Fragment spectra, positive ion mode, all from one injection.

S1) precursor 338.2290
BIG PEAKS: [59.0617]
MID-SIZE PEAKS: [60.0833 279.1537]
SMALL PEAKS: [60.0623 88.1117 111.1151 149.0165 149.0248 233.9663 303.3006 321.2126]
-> Neutral losses: C3H9N to 279.1537. By mass alone: 88.1117 C5H14N+. No formula scored well. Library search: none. RT = 11.4 min

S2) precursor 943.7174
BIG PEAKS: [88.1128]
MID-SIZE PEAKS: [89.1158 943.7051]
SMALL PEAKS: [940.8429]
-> The ion is C59H100KO6+. Another ion of the same compound would help confirm this. RT = 10.1 min

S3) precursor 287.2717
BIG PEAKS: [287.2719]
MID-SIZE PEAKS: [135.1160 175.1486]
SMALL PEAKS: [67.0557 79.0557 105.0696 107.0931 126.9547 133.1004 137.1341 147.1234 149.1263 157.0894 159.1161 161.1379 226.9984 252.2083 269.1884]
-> Tentative composition C21H35+. A better scan would help confirm this. RT = 10.9 min

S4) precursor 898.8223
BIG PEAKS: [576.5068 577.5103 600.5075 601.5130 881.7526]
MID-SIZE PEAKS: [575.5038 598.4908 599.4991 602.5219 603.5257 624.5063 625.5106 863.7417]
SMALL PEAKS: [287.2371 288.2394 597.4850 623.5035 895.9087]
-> Tentative composition C58H108NO5+. Another ion of the same compound would help confirm this. RT = 10.1 min

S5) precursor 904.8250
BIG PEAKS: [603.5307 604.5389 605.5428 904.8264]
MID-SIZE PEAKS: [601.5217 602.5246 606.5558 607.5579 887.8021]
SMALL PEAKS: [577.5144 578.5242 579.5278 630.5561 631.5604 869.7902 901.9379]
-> The ion is C57H108NO6+. The selected precursor is its M+2 isotope peak. (p = 0.94). RT = 10.6 min

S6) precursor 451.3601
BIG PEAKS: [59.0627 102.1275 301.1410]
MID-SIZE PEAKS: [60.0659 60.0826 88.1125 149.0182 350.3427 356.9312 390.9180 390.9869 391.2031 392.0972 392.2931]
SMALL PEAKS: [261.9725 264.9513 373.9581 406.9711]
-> By mass alone: 102.1275 C6H16N+, 88.1125 C5H14N+. No formula scored well. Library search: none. RT = 12.0 min

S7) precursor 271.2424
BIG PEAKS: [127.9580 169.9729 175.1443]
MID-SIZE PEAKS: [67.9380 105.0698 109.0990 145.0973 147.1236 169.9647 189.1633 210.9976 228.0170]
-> By mass alone: 105.0698 C8H9+. No formula scored well. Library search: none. RT = 10.7 min

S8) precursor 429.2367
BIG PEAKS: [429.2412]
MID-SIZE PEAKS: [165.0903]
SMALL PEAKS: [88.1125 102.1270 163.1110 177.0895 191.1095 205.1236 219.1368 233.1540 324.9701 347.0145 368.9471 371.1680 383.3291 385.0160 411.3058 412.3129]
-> By mass alone: 102.1270 C6H16N+, 88.1125 C5H14N+. No formula scored well. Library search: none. RT = 11.8 min

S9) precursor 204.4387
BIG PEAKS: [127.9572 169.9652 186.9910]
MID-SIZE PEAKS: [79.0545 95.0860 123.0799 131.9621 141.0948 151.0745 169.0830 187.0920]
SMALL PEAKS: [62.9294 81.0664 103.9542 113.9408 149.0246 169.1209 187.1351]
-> No formula scored well. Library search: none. RT = 11.3 min

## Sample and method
Organism: Homo sapiens
Method: reversed-phase LC-MS positive mode QTOF
Material: plasma
Clinical group: diabetic
Neuropathy: absent
Project: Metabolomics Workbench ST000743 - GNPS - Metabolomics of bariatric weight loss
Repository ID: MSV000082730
